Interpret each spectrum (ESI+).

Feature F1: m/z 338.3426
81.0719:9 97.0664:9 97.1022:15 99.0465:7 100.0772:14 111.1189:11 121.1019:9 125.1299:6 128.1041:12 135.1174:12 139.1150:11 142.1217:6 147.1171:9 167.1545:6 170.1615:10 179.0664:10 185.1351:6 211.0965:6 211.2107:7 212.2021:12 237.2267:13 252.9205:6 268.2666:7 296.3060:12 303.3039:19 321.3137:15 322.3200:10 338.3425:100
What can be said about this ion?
Ion formula probably C22H44NO+. Retention 10.3 min.

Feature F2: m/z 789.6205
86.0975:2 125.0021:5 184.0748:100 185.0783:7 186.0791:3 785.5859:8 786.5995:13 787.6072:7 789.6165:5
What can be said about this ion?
Tentatively the lipid PC 36:1 (C44H86NO8P, [M+H]+). The selected precursor is its M+1 isotope peak. (p = 0.67). Retention 10.6 min.

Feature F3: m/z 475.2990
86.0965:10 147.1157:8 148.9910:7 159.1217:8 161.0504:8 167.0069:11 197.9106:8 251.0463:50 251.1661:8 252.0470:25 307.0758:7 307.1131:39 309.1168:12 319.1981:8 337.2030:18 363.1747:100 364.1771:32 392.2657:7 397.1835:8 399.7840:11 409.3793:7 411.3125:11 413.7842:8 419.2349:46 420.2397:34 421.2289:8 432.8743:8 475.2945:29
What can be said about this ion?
Ion formula probably C28H44O4P+. This scan alone may not settle the call. Retention 10.3 min.

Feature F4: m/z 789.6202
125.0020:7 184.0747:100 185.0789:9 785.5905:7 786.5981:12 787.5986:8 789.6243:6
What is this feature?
Tentatively the lipid PC 36:1 (C44H86NO8P, [M+H]+). The selected precursor is its M+1 isotope peak. (p = 0.58). Retention 10.6 min.

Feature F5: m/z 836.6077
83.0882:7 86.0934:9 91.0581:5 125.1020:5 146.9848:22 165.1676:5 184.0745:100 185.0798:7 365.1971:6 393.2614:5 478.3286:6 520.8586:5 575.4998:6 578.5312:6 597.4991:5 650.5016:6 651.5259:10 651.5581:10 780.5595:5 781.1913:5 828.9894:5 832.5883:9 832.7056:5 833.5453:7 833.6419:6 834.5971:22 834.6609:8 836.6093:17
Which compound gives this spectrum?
Probably PC 40:6, C48H84NO8P, as [M+H]+. The selected precursor is its M+2 isotope peak. (p = 0.78). Retention 10.5 min.

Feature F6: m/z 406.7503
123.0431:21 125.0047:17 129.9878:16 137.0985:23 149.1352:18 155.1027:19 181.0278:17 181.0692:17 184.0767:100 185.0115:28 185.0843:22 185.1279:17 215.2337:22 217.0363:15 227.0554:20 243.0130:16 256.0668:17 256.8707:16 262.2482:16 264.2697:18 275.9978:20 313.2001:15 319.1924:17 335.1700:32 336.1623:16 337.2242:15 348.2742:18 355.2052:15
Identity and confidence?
No confident match or formula. Retention 10.3 min.

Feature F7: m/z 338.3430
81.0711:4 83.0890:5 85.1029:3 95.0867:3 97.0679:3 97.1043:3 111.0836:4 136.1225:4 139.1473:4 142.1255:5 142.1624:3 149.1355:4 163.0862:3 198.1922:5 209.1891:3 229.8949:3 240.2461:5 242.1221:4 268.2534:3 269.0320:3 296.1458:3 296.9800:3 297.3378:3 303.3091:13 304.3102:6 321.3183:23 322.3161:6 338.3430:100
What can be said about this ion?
Ion formula probably C22H44NO+. Retention 10.3 min.

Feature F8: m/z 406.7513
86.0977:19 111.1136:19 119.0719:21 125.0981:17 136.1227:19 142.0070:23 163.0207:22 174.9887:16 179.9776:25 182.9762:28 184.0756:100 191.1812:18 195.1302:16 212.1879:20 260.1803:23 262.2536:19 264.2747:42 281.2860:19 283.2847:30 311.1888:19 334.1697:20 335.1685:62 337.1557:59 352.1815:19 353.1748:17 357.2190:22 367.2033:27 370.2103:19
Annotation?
No confident match or formula. Retention 10.5 min.

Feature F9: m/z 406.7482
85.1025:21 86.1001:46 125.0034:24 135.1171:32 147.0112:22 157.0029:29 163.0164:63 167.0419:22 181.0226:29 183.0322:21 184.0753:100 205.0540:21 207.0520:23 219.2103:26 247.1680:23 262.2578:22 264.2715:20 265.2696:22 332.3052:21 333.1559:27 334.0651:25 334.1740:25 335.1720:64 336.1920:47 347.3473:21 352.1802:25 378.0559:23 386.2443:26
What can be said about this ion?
No confident match or formula. Retention 10.4 min.

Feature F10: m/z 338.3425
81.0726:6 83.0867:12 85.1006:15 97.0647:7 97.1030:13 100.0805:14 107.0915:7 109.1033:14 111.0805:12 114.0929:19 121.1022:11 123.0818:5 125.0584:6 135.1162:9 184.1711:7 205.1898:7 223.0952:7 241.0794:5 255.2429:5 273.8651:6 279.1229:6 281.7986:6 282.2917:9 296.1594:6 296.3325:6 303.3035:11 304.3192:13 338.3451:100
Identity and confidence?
Tentatively the lipid FA 22:1 amide (C22H43NO, [M+H]+). Retention 10.3 min.

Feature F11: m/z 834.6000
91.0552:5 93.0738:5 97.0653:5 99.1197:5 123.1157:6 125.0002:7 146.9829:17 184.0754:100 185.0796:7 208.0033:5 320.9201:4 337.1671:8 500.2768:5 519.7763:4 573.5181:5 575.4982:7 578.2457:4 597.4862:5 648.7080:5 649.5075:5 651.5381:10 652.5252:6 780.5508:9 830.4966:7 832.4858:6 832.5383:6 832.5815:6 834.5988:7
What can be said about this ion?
Probably PC 40:6, C48H84NO8P, as [M+H]+. (p = 0.88). Retention 10.5 min.

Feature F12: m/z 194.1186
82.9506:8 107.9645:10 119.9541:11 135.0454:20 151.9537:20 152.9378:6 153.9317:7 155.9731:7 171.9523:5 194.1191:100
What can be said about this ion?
Ion formula probably C11H16NO2+. This scan alone may not settle the call. Retention 10.3 min.

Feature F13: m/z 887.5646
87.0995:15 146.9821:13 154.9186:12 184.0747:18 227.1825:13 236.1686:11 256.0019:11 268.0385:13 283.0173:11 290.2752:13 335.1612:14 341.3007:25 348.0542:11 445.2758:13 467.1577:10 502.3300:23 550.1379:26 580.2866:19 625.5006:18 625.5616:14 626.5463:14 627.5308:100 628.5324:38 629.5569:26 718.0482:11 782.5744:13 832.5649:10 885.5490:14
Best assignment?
Tentatively the lipid PI 38:4 (C47H83O13P, [M+H]+). (p = 0.66). Retention 10.4 min.

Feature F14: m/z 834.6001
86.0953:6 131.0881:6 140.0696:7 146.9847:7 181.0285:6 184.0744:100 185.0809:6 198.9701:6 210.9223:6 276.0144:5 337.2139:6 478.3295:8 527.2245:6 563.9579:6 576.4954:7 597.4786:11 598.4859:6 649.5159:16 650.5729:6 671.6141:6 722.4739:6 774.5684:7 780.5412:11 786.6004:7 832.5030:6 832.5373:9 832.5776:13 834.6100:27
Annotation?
Probably PC 40:6, C48H84NO8P, as [M+H]+. (p = 0.88). Retention 10.6 min.

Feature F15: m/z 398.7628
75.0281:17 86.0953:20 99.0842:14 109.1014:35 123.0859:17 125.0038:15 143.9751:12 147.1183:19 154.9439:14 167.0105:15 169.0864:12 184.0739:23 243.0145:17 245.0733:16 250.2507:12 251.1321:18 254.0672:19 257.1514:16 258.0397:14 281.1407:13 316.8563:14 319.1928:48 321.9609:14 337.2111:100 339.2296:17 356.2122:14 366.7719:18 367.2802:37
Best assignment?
Unassigned. Retention 10.5 min.

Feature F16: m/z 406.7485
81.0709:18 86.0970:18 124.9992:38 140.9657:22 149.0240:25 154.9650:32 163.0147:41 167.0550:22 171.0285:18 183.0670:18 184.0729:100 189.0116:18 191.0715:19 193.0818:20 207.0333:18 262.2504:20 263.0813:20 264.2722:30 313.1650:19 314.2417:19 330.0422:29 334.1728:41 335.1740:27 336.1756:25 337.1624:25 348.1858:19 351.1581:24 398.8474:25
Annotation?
Unassigned. Retention 10.6 min.

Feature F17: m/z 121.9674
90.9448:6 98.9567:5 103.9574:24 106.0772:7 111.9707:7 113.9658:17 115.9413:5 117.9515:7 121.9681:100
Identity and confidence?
Reads as inorganic or metal-containing ion. This scan alone may not settle the call. (p = 0.76). Retention 10.4 min.

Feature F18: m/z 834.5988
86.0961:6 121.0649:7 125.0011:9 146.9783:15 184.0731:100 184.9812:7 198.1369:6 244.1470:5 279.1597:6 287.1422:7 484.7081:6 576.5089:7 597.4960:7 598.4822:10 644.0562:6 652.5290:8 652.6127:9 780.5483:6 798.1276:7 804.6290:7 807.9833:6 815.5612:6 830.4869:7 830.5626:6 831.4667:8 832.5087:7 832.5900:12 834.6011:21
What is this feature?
Probably PC 40:6, C48H84NO8P, as [M+H]+. (p = 0.88). Retention 10.6 min.

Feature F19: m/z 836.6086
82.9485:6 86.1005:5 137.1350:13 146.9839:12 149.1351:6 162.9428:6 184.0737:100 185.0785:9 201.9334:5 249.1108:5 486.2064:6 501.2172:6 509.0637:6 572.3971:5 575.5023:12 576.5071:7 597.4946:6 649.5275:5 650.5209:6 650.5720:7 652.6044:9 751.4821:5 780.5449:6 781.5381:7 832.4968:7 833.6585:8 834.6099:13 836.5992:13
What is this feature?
Tentatively the lipid PC 40:6 (C48H84NO8P, [M+H]+). The selected precursor is its M+2 isotope peak. (p = 0.51). Retention 10.4 min.

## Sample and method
MS platform: maXis 4G
Run type: blank
Data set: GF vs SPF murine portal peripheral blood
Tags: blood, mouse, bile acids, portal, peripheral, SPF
